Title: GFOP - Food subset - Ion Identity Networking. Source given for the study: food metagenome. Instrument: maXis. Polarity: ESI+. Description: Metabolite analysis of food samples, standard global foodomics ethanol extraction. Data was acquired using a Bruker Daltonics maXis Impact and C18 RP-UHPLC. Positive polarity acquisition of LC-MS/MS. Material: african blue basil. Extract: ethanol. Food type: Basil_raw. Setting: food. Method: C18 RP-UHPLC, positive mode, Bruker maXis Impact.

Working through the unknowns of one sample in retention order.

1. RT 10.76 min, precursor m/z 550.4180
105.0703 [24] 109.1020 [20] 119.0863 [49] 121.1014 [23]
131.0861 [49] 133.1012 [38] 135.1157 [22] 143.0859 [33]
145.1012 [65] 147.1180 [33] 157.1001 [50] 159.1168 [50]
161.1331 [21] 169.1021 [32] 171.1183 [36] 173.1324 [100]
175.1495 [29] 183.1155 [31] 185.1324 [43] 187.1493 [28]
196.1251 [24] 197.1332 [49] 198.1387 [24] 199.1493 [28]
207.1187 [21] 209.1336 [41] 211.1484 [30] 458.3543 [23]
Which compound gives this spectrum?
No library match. No formula scored well. Small ions: 173.1324 C13H17+, 169.1021 C13H13+, 161.1331 C12H17+, 159.1168 C12H15+, 145.1012 C11H13+, 143.0859 C11H11+, 133.1012 C10H13+, 131.0861 C10H11+, 121.1014 C9H13+, 119.0863 C9H11+, 109.1020 C8H13+, 105.0703 C8H9+.

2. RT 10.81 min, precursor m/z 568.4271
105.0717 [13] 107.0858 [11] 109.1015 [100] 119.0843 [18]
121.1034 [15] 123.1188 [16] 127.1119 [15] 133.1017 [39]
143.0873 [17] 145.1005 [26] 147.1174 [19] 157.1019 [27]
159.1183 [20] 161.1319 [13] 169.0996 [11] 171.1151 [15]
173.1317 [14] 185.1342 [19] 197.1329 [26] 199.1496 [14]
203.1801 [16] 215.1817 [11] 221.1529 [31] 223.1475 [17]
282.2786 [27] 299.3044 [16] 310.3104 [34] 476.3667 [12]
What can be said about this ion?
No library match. No formula scored well. Small ions: 157.1019 C12H13+, 147.1174 C11H15+, 133.1017 C10H13+, 127.1119 C8H15O+, 109.1015 C8H13+, 107.0858 C8H11+.

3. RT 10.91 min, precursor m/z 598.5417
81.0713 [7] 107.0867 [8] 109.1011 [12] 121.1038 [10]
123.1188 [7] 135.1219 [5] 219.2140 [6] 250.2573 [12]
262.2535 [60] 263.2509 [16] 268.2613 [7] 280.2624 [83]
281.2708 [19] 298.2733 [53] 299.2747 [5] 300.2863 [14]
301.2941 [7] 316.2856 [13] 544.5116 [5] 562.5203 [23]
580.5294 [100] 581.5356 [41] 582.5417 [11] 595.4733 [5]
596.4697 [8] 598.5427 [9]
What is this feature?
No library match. No formula scored well. Neutral losses: 2 H2O to 562.5203. Small ions: 109.1011 C8H13+.

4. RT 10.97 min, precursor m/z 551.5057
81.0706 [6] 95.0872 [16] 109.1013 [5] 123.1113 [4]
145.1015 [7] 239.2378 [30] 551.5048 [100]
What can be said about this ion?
Ion formula probably C35H67O4+.
Annotated peaks: m/z 81.0706 C6H9+ | m/z 109.1013 C8H13+ | m/z 145.1015 C11H13+ | m/z 239.2378 C16H31O+ | m/z 551.5048 C35H67O4+ precursor

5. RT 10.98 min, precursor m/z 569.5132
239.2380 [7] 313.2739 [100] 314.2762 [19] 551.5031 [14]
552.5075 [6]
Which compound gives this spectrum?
Ion C35H69O5+, likely [M+H]+ of C35H68O5; structure open. Likely class: Glycerolipids.
Annotated peaks: m/z 239.2380 C16H31O+ | m/z 313.2739 C19H37O3+ | m/z 551.5031 C35H67O4+

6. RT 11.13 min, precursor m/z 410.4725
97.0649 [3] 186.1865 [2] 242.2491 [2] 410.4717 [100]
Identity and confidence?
Ion formula probably C28H60N+.

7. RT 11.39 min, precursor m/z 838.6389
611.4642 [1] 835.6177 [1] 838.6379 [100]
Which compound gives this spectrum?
Composition C46H89NNaO10+; not identified further. Another ion of the same compound would help confirm this.

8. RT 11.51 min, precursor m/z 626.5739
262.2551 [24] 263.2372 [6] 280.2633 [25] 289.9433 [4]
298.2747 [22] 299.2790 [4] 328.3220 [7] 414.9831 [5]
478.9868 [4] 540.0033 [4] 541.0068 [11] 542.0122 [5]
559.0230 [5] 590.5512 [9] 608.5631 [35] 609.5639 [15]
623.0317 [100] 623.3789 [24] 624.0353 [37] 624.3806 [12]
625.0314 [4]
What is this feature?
Composition C38H76NO5+; not identified further. Much of the strong signal is not assigned to this ion.

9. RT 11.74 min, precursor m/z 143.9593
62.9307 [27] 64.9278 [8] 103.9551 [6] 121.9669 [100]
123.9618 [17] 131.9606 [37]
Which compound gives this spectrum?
Reads as inorganic or metal-containing ion.

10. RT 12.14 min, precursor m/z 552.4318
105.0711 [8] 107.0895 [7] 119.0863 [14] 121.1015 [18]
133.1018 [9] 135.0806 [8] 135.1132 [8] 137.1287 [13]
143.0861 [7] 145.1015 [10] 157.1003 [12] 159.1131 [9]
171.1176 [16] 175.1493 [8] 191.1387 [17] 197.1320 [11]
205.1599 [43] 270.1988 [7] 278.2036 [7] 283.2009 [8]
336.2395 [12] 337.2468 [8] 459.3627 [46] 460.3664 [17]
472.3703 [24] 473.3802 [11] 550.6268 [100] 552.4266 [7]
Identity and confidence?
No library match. No formula scored well. Small ions: 171.1176 C13H15+, 159.1131 C7H15N2O2+, 145.1015 C11H13+, 143.0861 C11H11+, 135.1132 C5H15N2O2+, 133.1018 C10H13+, 121.1015 C9H13+, 119.0863 C9H11+.

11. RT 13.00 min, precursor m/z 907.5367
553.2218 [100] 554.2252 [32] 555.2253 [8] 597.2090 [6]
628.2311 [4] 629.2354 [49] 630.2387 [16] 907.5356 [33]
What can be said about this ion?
Ion formula probably C55H72N4NaO6+.
Annotated peaks: m/z 553.2218 C33H30N4NaO3+ | m/z 907.5356 C55H72N4NaO6+ precursor
Structure candidates for C55H72N4O6 [M+Na]+, most likely first: Pheophytin-b, C=Cc1c(C)c2cc3nc(c4c5[nH]c(cc6nc(cc1[nH]2)C(C=O)=C6CC)c(C)c5C(=O)C4C(=O)OC)C(CCC(=O)OCC=C(C)CCCC(C)CCCC(C)CCCC(C)C)C3C, p=13% | other, p=87%

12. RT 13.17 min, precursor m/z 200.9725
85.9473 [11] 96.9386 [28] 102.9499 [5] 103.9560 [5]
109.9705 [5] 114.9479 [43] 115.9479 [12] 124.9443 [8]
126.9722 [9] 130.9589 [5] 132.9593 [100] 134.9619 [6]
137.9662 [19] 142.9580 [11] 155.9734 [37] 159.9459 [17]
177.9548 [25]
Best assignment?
Reads as inorganic or metal-containing ion.
